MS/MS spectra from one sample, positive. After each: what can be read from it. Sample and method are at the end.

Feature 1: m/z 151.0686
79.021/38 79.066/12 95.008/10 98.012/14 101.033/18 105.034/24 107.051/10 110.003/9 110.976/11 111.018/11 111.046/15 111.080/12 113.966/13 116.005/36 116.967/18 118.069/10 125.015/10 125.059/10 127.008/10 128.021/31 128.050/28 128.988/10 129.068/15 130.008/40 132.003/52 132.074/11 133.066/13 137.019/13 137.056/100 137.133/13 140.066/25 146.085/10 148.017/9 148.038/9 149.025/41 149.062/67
Unknown. It comes off at 397 s.

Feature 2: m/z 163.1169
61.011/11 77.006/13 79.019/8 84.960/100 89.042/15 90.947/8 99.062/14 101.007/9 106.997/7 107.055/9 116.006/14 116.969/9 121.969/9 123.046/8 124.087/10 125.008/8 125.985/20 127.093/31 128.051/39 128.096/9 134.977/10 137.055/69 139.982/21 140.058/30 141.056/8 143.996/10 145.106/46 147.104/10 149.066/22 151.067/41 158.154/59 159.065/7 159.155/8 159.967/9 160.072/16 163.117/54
Precursor loses H2O to 145.106. It comes off at 398 s.

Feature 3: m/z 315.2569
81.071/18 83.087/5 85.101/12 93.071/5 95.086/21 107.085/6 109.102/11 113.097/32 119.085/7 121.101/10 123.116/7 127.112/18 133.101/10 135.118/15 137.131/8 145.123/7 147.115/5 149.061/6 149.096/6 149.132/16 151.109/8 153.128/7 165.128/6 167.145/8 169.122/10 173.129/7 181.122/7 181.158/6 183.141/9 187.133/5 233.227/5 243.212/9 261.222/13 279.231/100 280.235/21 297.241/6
Fragment formulas: 279.231 C18H31O2+, 127.112 C8H15O+, 113.097 C7H13O+, 95.086 C7H11+. A weak lead: FA 18:1;O2, C18H34O4, [M+H]+. Estimated probability 0.50. It comes off at 597 s.

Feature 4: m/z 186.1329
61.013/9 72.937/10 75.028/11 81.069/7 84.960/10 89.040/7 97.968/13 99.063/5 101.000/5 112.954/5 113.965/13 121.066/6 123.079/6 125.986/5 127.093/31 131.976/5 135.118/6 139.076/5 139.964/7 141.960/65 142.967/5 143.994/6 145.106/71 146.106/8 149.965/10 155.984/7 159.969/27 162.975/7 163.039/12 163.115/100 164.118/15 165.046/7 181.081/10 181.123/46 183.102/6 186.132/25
Not annotated. It comes off at 418 s.

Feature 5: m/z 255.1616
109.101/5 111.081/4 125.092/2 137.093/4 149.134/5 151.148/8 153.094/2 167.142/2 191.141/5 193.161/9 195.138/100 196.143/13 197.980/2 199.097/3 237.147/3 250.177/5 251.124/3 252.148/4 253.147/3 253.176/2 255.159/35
Ion formula probably C14H23O4+. A better scan would help confirm this. Estimated probability 0.72. It comes off at 460 s.

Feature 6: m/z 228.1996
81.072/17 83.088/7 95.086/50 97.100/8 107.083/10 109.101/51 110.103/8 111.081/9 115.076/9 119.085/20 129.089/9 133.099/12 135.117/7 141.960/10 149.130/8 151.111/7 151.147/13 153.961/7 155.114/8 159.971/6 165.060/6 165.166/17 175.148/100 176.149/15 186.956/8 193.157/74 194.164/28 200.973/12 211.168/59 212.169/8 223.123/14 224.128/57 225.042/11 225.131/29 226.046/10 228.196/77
Unassigned. It comes off at 467 s.

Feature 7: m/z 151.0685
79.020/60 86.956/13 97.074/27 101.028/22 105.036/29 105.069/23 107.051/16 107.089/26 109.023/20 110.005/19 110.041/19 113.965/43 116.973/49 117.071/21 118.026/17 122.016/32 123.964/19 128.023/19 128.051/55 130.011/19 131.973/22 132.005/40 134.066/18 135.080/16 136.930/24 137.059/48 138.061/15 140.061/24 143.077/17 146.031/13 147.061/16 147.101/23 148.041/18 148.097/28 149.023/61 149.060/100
No annotation. It comes off at 382 s.

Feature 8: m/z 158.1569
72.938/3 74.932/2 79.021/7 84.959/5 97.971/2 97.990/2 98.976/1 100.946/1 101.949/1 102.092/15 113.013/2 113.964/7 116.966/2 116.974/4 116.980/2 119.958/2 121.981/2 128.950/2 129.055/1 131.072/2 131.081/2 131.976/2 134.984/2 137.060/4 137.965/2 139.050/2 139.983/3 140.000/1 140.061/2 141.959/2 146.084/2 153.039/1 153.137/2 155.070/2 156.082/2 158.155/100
Unassigned. It comes off at 449 s.

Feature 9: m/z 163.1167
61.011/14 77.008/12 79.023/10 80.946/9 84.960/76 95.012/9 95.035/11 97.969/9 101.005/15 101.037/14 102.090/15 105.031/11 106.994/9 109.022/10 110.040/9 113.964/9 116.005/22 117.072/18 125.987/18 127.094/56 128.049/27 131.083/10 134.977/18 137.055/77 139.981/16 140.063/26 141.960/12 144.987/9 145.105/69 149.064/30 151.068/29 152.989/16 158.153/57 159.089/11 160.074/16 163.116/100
Precursor loses H2O to 145.105, 2 H2O to 127.094. It comes off at 385 s.

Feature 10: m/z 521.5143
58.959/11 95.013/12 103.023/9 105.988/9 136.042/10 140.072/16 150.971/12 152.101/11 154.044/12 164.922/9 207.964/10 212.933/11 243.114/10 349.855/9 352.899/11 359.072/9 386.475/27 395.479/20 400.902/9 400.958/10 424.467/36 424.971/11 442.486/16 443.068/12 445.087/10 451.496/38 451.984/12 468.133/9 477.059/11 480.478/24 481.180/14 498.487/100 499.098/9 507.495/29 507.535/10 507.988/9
Unknown. It comes off at 533 s.

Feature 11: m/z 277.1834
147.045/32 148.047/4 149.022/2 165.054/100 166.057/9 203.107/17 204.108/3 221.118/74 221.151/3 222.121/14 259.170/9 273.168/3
Peaks explained: 259.170 C17H23O2+, 221.118 C13H17O3+, 203.107 C13H15O2+, 165.054 C9H9O3+, 147.045 C9H7O2+. [M+H]+ of C17H24O3; best candidate, uncertain: 3,5-Di-tert-butyl-4-hydroxycinnamic acid, (E)-, CC(C)(C)c1cc(C=CC(=O)O)cc(C(C)(C)C)c1O. Estimated probability 0.66. It comes off at 609 s.
Structure candidates for C17H24O3 [M+H]+, most likely first: 3,5-Di-tert-butyl-4-hydroxycinnamic acid, (E)-, CC(C)(C)c1cc(C=CC(=O)O)cc(C(C)(C)C)c1O 0.66 | 3-(2,3-ditert-butyl-4-hydroxyphenyl)prop-2-enoic acid, CC(C)(C)c1c(O)ccc(C=CC(=O)O)c1C(C)(C)C 0.04 | other 0.30

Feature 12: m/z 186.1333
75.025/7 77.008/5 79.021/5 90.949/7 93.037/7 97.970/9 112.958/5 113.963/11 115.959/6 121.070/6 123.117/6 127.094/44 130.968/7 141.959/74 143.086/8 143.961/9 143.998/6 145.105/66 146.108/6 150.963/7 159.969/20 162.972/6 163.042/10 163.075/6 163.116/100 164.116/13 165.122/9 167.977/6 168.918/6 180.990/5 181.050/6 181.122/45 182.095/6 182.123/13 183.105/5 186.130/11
No confident match or formula. It comes off at 421 s.

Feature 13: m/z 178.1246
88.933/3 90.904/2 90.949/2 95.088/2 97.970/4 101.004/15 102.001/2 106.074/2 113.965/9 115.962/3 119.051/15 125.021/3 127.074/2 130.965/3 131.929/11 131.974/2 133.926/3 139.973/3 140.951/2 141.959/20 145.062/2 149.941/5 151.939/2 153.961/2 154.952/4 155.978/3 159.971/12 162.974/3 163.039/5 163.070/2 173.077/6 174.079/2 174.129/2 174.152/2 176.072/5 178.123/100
Precursor loses C3H9N to 119.051. It comes off at 544 s.

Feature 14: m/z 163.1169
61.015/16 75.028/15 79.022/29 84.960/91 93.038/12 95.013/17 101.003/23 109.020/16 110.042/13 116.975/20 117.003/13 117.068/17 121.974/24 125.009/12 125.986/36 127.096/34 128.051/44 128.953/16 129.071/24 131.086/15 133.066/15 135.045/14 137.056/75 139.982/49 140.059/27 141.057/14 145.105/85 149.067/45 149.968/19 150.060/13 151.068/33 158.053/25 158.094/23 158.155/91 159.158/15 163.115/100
Precursor loses H2O to 145.105, 2 H2O to 127.096. It comes off at 372 s.

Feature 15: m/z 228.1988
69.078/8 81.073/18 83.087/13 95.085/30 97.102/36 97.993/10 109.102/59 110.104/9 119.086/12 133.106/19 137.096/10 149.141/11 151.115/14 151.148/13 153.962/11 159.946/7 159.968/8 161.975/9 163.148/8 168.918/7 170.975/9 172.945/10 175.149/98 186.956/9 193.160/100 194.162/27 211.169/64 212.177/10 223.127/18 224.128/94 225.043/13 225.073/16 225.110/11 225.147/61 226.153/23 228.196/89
Peaks explained: 193.160 C13H21O+, 175.149 C13H19+. Ion formula probably C13H26NO2+. Estimated probability 0.80. It comes off at 466 s.

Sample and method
MS platform: Maxis II HD Bruker q-TOF
Method: filtering window 10 Da
Run type: blank
Study: Filtering window from 0.5 to 10 Da - NIH natural products plate 15
MassIVE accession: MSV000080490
